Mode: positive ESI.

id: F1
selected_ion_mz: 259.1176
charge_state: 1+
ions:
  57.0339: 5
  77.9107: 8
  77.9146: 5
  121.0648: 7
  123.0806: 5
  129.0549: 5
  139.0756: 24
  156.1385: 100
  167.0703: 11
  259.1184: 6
The ion is C12H19O6+. A better scan would help confirm this. Some main peaks are unassigned, so the spectrum may be mixed. Elutes at 1.9 min.

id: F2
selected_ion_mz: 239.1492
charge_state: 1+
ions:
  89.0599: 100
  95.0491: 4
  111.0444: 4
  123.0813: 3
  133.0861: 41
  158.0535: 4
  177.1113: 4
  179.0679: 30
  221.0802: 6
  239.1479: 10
Tentatively pentaethylene glycol, OCCOCCOCCOCCOCCO (C10H22O6, [M+H]+). Elutes at 0.6 min.
Chance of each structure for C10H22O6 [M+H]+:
pentaethylene glycol, OCCOCCOCCOCCOCCO, p=0.52
not listed, p=0.48
Annotated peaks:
89.0599 C4H9O2+
133.0861 C6H13O3+
239.1479 C10H23O6+ precursor

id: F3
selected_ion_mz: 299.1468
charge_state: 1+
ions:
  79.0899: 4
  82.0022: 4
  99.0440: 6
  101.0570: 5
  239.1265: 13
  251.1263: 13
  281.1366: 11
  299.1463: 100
Ion C13H24NaO6+, likely [M+Na]+ of C13H24O6; structure open. Elutes at 1.3 min.
Annotated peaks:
99.0440 C5H7O2+
239.1265 C11H20NaO4+ (C2H4O2 lost)
251.1263 C12H20NaO4+ (CH4O2 lost)
281.1366 C13H22NaO5+ (H2O lost)
299.1463 C13H24NaO6+ precursor

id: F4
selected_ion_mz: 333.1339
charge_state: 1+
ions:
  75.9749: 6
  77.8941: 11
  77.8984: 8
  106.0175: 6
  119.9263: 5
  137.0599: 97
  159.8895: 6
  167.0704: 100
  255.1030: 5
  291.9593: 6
The ion is C18H21O6+. A better scan would help confirm this. Elutes at 1.3 min.
Annotated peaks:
137.0599 C8H9O2+
167.0704 C9H11O3+

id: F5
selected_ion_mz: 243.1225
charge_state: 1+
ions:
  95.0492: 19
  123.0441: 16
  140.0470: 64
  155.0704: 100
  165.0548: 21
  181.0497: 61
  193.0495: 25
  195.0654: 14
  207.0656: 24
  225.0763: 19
Formula candidates: C12H19O5+ (80% of fragment height). If right, neutral C12H18O5, [M+H]+. Assuming C12H19O5+: fragment formulas: 195.0654 C10H11O4+, 181.0497 C9H9O4+, 165.0548 C9H9O3+, 155.0704 C8H11O3+, 123.0441 C7H7O2+, 95.0492 C6H7O+. Elutes at 1.1 min.

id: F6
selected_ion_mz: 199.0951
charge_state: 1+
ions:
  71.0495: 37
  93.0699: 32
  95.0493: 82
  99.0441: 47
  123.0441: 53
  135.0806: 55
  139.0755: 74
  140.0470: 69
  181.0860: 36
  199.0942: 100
Fragments with one fitting formula: 139.0755 C8H11O2+, 135.0806 C9H11O+, 123.0441 C7H7O2+, 99.0441 C5H7O2+, 95.0493 C6H7O+, 93.0699 C7H9+, 71.0495 C4H7O+. Elutes at 0.7 min.

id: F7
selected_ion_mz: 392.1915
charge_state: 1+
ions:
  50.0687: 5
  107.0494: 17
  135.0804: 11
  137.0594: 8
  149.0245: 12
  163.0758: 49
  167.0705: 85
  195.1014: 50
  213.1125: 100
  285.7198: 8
[M+NH4]+ of C17H26O9; a weak lead is Dihydrosyringin, COc1cc(CCCO)cc(OC)c1OC1OC(CO)C(O)C(O)C1O or something close to it. Elutes at 2.0 min.
Chance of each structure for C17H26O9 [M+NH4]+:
Dihydrosyringin, COc1cc(CCCO)cc(OC)c1OC1OC(CO)C(O)C(O)C1O, p=0.61
not listed, p=0.39
Annotated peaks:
107.0494 C7H7O+
135.0804 C9H11O+
137.0594 C8H9O2+
149.0245 C8H5O3+
163.0758 C10H11O2+
167.0705 C9H11O3+
195.1014 C11H15O3+
213.1125 C11H17O4+

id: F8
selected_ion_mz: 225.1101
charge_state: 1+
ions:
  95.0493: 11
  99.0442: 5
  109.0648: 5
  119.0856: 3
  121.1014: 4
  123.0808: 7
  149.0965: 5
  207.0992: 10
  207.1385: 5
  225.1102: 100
Ion formula probably C10H18NaO4+. The call may need more than this one scan. Elutes at 1.0 min.
Annotated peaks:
95.0493 C6H7O+
99.0442 C5H7O2+
109.0648 C7H9O+
119.0856 C9H11+
121.1014 C9H13+
123.0808 C8H11O+
149.0965 C10H13O+ (H5NaO3 lost)
207.0992 C10H16NaO3+ (H2O lost)
225.1102 C10H18NaO4+ precursor

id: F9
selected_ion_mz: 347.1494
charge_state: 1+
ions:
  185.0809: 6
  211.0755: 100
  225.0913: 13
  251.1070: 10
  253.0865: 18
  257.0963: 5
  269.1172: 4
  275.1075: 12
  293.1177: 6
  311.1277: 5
[M+H]+ of C19H22O6; a weak lead is Oc1ccc2cc1-c1cc(ccc1O)CC(O)C(O)CC(O)C(O)C2 or something close to it. Elutes at 2.2 min.
Chance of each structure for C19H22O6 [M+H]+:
Oc1ccc2cc1-c1cc(ccc1O)CC(O)C(O)CC(O)C(O)C2, p=0.35
Oc1ccc2cc1-c1cc(ccc1O)CC(O)C(O)C(O)CC(O)C2, p=0.11
not listed, p=0.54
Annotated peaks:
185.0809 C9H13O4+
211.0755 C14H11O2+
225.0913 C15H13O2+
251.1070 C17H15O2+ (C2H8O4 lost)
253.0865 C16H13O3+ (C3H10O3 lost)
257.0963 C19H13O+ (H10O5 lost)
269.1172 C17H17O3+ (C2H6O3 lost)
275.1075 C19H15O2+ (H8O4 lost)
293.1177 C19H17O3+ (3 H2O lost)
311.1277 C19H19O4+ (2 H2O lost)

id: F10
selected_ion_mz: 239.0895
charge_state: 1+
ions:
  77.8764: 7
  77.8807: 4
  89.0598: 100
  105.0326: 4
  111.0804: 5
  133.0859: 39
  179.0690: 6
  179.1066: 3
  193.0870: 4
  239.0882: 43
Ion C10H16NaO5+, likely [M+Na]+ of C10H16O5; structure open. A better scan would help confirm this. Elutes at 0.8 min.
Annotated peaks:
89.0598 C4H9O2+
111.0804 C7H11O+
133.0859 C6H13O3+
179.0690 C8H12NaO3+ (C2H4O2 lost)
239.0882 C10H16NaO5+ precursor

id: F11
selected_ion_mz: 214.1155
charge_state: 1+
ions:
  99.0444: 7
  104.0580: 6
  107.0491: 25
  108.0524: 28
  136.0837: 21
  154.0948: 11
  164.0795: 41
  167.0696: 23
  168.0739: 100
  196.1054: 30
The ion is C11H17O4+. What was isolated is the M+1 isotope of that ion. Elutes at 2.1 min.

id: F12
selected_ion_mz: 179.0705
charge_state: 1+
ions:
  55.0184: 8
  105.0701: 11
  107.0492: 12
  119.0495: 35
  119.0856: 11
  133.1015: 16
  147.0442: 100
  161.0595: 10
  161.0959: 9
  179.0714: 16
[M+H]+ of C10H10O3; a weak lead is Methyl 4-hydroxycinnamate, COC(=O)C=Cc1ccc(O)cc1 or something close to it. Elutes at 1.6 min.
Chance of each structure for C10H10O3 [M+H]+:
Methyl 4-hydroxycinnamate, COC(=O)C=Cc1ccc(O)cc1, p=0.39
Coniferyl aldehyde, COc1cc(C=CC=O)ccc1O, p=0.07
not listed, p=0.54
Annotated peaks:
55.0184 C3H3O+
105.0701 C8H9+ (C2H2O3 lost)
107.0492 C7H7O+ (C3H4O2 lost)
119.0495 C8H7O+ (C2H4O2 lost)
147.0442 C9H7O2+ (CH4O lost)
161.0595 C10H9O2+ (H2O lost)
179.0714 C10H11O3+ precursor

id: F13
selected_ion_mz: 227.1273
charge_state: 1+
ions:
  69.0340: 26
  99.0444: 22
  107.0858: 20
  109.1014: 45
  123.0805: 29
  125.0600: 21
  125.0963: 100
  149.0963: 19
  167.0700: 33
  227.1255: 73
Fragments with one fitting formula: 149.0963 C10H13O+, 125.0963 C8H13O+, 125.0600 C7H9O2+, 123.0805 C8H11O+, 109.1014 C8H13+, 107.0858 C8H11+, 99.0444 C5H7O2+, 69.0340 C4H5O+. Elutes at 1.6 min.

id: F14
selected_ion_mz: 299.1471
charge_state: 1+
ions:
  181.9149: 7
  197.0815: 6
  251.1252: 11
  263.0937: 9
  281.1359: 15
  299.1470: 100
Ion C13H24NaO6+, likely [M+Na]+ of C13H24O6; structure open. A better scan would help confirm this. Elutes at 1.7 min.
Annotated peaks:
197.0815 C10H13O4+
251.1252 C12H20NaO4+ (CH4O2 lost)
281.1359 C13H22NaO5+ (H2O lost)
299.1470 C13H24NaO6+ precursor

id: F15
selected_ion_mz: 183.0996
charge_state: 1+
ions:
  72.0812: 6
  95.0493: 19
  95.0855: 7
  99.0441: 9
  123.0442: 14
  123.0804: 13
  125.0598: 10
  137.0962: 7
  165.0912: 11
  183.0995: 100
Ion formula probably C6H11N6O+. A better scan would help confirm this. Elutes at 0.7 min.

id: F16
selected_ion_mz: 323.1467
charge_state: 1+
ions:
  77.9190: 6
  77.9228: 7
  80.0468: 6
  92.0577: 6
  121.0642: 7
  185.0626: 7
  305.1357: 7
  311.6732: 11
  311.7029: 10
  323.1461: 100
The ion is C15H24NaO6+. A better scan would help confirm this. Elutes at 2.0 min.

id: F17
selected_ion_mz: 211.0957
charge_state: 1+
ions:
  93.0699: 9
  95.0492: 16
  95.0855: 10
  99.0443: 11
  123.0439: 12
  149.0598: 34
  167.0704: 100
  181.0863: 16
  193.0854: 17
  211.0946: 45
Mass differences fit H2O to 193.0854, CH2O to 181.0863. Fragments with one fitting formula: 167.0704 C9H11O3+, 123.0439 C7H7O2+, 99.0443 C5H7O2+, 95.0855 C7H11+, 95.0492 C6H7O+, 93.0699 C7H9+. Elutes at 0.6 min.

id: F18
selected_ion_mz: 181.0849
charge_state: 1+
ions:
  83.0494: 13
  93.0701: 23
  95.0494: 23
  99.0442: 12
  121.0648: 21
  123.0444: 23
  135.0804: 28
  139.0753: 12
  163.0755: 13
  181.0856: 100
Mass differences fit H2O to 163.0755, C2H2O to 139.0753, CH2O2 to 135.0804, C2H4O2 to 121.0648. Fragments with one fitting formula: 135.0804 C9H11O+, 123.0444 C7H7O2+, 121.0648 C8H9O+, 99.0442 C5H7O2+, 95.0494 C6H7O+, 93.0701 C7H9+, 83.0494 C5H7O+. Elutes at 1.0 min.

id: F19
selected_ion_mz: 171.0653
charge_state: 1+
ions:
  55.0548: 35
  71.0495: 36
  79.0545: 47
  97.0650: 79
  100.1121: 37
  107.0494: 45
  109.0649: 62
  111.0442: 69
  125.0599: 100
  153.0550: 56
Ion C8H11O4+, likely [M+H]+ of C8H10O4; structure open. Elutes at 0.8 min.
Chance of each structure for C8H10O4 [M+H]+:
3,4-dihydroxyphenylglycol, OCC(O)c1ccc(O)c(O)c1, p=0.07
1,6-dihydroxy-2-methylcyclohexa-2,4-dienecarboxylic acid, CC1=CC=CC(O)C1(O)C(=O)O, p=0.03
not listed, p=0.90
Annotated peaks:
55.0548 C4H7+
71.0495 C4H7O+
79.0545 C6H7+ (C2H4O4 lost)
97.0650 C6H9O+ (C2H2O3 lost)
107.0494 C7H7O+ (CH2O2 + H2O lost)
109.0649 C7H9O+ (CH2O3 lost)
111.0442 C6H7O2+ (C2H4O2 lost)
125.0599 C7H9O2+ (CH2O2 lost)
153.0550 C8H9O3+ (H2O lost)

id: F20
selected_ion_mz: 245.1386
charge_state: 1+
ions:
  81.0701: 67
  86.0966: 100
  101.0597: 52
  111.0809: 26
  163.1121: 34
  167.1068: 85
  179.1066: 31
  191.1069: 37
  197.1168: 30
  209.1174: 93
Mass differences fit 2 H2O to 209.1174, 3 H2O to 191.1069. Fragments with one fitting formula: 167.1068 C10H15O2+, 111.0809 C7H11O+, 101.0597 C5H9O2+, 86.0966 C5H12N+, 81.0701 C6H9+. Elutes at 2.0 min.

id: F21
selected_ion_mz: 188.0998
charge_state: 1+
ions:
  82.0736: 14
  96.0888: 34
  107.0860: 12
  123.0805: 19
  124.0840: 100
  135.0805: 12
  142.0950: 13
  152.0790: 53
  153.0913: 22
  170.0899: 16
The ion is C9H15O4+. What was isolated is the M+1 isotope of that ion. Elutes at 2.1 min.

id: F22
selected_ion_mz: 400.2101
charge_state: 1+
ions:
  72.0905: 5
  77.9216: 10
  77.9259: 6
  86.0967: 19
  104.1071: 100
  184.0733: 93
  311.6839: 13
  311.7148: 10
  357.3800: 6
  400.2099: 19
A weak lead: LPC 8:0;O, C16H34NO8P, [M+H]+. Elutes at 2.1 min.
Annotated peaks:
86.0967 C5H12N+
104.1071 C5H14NO+
184.0733 C5H15NO4P+
400.2099 C16H35NO8P+ precursor

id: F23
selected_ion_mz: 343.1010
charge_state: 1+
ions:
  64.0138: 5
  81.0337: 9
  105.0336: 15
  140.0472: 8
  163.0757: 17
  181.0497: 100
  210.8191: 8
Fragments with one fitting formula: 81.0337 C5H5O+. Formula candidates: C13H20NaO9+ (82% of fragment height); C19H19O4S+ (82% of fragment height). Elutes at 1.6 min.

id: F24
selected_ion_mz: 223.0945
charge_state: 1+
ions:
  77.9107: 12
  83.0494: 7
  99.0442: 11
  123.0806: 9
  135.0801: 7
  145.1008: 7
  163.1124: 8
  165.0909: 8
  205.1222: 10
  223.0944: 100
Ion C10H16NaO4+, likely [M+Na]+ of C10H16O4; structure open. A better scan would help confirm this. Elutes at 1.8 min.
Annotated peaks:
83.0494 C5H7O+
99.0442 C5H7O2+
123.0806 C8H11O+
135.0801 C9H11O+ (CH5NaO3 lost)
165.0909 C10H13O2+ (H3NaO2 lost)
223.0944 C10H16NaO4+ precursor

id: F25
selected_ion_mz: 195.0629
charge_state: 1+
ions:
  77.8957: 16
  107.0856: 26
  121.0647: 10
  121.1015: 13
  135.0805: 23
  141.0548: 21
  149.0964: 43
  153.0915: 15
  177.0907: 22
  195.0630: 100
Ion formula probably C8H12NaO4+. Elutes at 1.3 min.

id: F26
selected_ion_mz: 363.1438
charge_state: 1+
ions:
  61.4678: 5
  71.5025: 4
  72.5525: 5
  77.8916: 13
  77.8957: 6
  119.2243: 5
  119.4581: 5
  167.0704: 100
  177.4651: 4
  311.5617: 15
Ion formula probably C19H23O7+. Elutes at 1.3 min.
Annotated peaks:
167.0704 C9H11O3+

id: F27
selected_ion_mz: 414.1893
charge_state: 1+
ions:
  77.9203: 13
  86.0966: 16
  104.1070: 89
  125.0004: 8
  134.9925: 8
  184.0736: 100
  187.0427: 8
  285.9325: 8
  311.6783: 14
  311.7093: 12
A weak lead: LPC 8:1;O2, C16H32NO9P, [M+H]+. Elutes at 2.1 min.
Annotated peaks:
86.0966 C5H12N+
104.1070 C5H14NO+
125.0004 C2H6O4P+
134.9925 C3H3O6+
184.0736 C5H15NO4P+

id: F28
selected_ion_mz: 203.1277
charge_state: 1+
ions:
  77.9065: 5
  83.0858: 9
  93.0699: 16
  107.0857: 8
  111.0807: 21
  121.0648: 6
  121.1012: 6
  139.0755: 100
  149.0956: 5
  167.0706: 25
[M+H]+ of C10H18O4; a weak lead is Sebacic acid, O=C(O)CCCCCCCCC(=O)O or something close to it. Elutes at 1.8 min.
Chance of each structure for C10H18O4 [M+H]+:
Sebacic acid, O=C(O)CCCCCCCCC(=O)O, p=0.43
not listed, p=0.57
Annotated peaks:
83.0858 C6H11+
93.0699 C7H9+
107.0857 C8H11+ (C2H8O4 lost)
111.0807 C7H11O+ (C3H8O3 lost)
121.0648 C8H9O+ (C2H10O3 lost)
121.1012 C9H13+ (CH6O4 lost)
139.0755 C8H11O2+ (C2H8O2 lost)
149.0956 C10H13O+ (3 H2O lost)

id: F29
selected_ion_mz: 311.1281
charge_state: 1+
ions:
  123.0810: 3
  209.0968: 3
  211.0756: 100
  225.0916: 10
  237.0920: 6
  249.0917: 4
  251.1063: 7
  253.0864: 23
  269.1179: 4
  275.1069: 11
Ion C19H19O4+, likely [M+H]+ of C19H18O4; structure open. Elutes at 2.2 min.
Chance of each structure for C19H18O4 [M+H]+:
O=C1CCc2ccc(O)c(c2)-c2cc(ccc2O)CCC(=O)C1 (in silico), p=0.11
O=C1C=CC(O)Cc2ccc(O)c(c2)-c2cc(ccc2O)CC1, p=0.06
not listed, p=0.83
Annotated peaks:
211.0756 C14H11O2+
225.0916 C15H13O2+ (C4H6O2 lost)
237.0920 C16H13O2+ (C3H6O2 lost)
249.0917 C17H13O2+ (C2H6O2 lost)
251.1063 C17H15O2+ (C2H4O2 lost)
253.0864 C16H13O3+ (C3H6O lost)
275.1069 C19H15O2+ (2 H2O lost)

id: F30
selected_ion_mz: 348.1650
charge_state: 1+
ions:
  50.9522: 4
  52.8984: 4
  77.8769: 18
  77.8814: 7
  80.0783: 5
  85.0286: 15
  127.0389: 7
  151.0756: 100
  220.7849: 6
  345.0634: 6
Ion formula probably C15H26NO8+. A better scan would help confirm this. Elutes at 0.9 min.
Chance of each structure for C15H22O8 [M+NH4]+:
1-(p-Hydroxyphenyl)propylene glycol 4'-glucoside, CC(O)C(O)c1ccc(OC2OC(CO)C(O)C(O)C2O)cc1, p=0.12
not listed, p=0.88
Annotated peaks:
85.0286 C4H5O2+
127.0389 C6H7O3+
151.0756 C9H11O2+

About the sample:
Species: Homo sapiens
Instrument: Q Exactive
Material: skin swab
Title: Pharm vs Control Skin study
Accession: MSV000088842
